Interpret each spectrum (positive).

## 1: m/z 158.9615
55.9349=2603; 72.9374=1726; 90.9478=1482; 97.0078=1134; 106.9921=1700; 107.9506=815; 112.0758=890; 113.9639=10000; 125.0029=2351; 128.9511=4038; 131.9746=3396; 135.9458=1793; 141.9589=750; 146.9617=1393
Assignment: Reads as inorganic or metal-containing ion. Eluted at 51 s.

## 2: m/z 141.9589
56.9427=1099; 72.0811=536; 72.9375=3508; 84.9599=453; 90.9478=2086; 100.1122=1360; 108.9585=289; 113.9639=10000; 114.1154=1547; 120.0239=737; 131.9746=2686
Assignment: Reads as inorganic or metal-containing ion. Eluted at 53 s.

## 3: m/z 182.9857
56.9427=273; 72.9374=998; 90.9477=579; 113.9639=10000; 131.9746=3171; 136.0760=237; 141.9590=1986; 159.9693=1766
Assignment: Reads as inorganic or metal-containing ion. Eluted at 55 s.

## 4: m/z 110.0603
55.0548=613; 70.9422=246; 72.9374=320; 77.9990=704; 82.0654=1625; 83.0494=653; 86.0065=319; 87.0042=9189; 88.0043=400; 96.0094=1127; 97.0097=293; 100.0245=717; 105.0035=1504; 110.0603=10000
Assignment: The ion is C6H8NO+. A better scan would help confirm this. Much of the strong signal is not assigned to this ion. Eluted at 57 s.

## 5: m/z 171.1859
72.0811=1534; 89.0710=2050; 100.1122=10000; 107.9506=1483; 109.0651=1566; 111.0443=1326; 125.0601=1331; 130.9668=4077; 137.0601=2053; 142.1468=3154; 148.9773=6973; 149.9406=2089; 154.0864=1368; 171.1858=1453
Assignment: The ion is C10H23N2+. A better scan would help confirm this. Much of the strong signal is not assigned to this ion. Eluted at 59 s.

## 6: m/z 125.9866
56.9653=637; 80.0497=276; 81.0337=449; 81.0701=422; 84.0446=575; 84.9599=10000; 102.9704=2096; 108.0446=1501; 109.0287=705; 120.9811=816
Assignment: Probably not a sample metabolite as such: calcium adduct ion, CaC3H4NO2+. Eluted at 60 s.

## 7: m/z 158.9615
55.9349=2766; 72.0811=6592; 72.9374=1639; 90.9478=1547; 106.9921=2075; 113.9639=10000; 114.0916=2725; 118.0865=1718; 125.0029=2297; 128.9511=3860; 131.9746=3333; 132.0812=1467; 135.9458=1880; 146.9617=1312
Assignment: Reads as inorganic or metal-containing ion. Eluted at 63 s.

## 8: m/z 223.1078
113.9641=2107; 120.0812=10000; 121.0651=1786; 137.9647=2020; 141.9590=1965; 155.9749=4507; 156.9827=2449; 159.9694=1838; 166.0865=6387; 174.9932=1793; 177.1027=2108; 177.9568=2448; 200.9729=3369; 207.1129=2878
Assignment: [M+H]+ of C11H14N2O3; probably Glycyl-phenylalanine, NCC(=O)NC(Cc1ccccc1)C(=O)O or a near isomer. Eluted at 65 s.
Peak formulas, by exact mass: 120.0812: C8H10N+ | 121.0651: C8H9O+ | 166.0865: C9H12NO2+ loss of C2H3NO | 177.1027: C10H13N2O+ loss of CH2O2
Chance of each structure for C11H14N2O3 [M+H]+: Glycyl-phenylalanine, NCC(=O)NC(Cc1ccccc1)C(=O)O 85% | other 15%

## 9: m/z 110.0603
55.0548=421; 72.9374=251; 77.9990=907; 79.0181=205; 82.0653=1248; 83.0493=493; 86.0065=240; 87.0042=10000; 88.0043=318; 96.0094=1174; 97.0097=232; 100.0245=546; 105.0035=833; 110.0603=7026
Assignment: The ion is C6H8NO+. A better scan would help confirm this. Much of the strong signal is not assigned to this ion. Eluted at 69 s.

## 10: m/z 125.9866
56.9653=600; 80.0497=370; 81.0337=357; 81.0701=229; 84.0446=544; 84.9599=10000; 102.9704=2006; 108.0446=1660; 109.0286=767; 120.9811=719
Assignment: Probably not a sample metabolite as such: calcium adduct ion, CaC3H4NO2+. Eluted at 71 s.

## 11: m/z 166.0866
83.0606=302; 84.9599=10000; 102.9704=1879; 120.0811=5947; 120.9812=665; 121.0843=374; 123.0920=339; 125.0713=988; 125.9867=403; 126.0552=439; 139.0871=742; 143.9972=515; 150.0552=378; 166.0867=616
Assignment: The ion is C9H12NO2+. Much of the strong signal is not assigned to this ion. Eluted at 73 s.

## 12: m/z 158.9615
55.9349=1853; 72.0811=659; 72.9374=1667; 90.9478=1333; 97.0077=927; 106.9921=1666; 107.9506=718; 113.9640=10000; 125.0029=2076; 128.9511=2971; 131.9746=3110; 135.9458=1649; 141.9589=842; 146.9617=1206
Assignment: Reads as inorganic or metal-containing ion. Eluted at 74 s.

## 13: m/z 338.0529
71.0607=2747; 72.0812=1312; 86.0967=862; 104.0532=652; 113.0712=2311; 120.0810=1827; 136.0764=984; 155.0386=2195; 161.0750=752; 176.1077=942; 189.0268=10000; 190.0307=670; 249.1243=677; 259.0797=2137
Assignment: Likely famotidine, NC(N)=Nc1nc(CSCCC(N)=NS(N)(=O)=O)cs1 (C8H15N7O2S3, [M+H]+). Eluted at 78 s.
Peak formulas, by exact mass: 71.0607: C3H7N2+ | 72.0812: C4H10N+ | 104.0532: C4H10NS+ | 113.0712: C5H9N2O+ | 155.0386: C5H7N4S+ | 189.0268: C5H9N4S2+ | 259.0797: C8H15N6S2+ loss of HNO2S
Chance of each structure for C8H15N7O2S3 [M+H]+: famotidine, NC(N)=Nc1nc(CSCCC(N)=NS(N)(=O)=O)cs1 81% | NOS(=O)N=C(N)CCSCc1csc(N=C(N)N)n1 5% | NC(N)=Nc1nc(CSCCC2(N)NS(=O)(=O)N2)cs1 4% | other 10%

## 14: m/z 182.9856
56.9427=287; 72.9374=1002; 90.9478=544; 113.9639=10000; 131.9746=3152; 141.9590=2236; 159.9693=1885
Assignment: Reads as inorganic or metal-containing ion. Eluted at 78 s.

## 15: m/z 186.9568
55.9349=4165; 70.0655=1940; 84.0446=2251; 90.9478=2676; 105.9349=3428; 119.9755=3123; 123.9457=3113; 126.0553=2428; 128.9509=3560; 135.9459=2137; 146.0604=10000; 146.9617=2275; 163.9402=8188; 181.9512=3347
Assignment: Reads as inorganic or metal-containing ion. Eluted at 79 s.

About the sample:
Source: Homo sapiens
MS platform: Q Exactive
Preparation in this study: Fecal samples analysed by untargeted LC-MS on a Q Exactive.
Clinical group: inflammatory bowel disease
Material: feces
Dataset: IBD Stool Samples Metabolomics
Keywords: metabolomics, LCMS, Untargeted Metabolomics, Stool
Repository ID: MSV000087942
